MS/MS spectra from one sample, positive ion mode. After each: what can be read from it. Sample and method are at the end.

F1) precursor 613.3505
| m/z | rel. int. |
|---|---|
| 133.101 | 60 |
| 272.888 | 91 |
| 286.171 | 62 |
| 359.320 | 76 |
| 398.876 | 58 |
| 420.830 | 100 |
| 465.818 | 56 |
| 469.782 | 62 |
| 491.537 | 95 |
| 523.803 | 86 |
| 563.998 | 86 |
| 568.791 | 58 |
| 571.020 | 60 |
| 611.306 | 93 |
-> Tentative composition C26H54NaO14+. Another ion of the same compound would help confirm this. Observed at 244 s.

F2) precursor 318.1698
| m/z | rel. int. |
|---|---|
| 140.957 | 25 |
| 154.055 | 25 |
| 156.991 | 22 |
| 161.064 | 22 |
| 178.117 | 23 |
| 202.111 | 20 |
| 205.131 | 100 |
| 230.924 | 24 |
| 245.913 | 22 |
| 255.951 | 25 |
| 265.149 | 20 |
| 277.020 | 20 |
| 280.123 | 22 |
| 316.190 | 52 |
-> Tentative composition C18H24NO4+. Much of the strong signal is not assigned to this ion. Observed at 245 s.

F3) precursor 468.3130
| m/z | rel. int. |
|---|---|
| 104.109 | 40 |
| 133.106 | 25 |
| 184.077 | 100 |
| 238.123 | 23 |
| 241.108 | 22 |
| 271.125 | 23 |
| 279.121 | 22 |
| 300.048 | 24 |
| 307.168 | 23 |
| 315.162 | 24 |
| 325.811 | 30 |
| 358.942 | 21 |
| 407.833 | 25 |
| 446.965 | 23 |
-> Tentative composition C22H47NO7P+. A better scan would help confirm this. Much of the strong signal is not assigned to this ion. Observed at 358 s.

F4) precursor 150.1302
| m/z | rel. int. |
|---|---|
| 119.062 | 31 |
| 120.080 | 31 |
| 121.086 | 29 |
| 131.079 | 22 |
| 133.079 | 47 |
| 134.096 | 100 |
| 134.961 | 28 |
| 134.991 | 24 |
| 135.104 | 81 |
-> Tentative composition C10H16N+. A better scan would help confirm this. Estimated probability 0.66. Observed at 721 s.
Fragment ions: 134.096 = C9H12N+ loss of CH4 | 120.080 = C8H10N+ loss of C2H6

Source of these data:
Organisms in the study include: Acropora, Porites
Acquired on: maXis
Setting: Flint island
Method: maXis qTOF positive mode
Extract: 70% methanol
Transect sample: B
Material: coral or algae tissue disc
Project: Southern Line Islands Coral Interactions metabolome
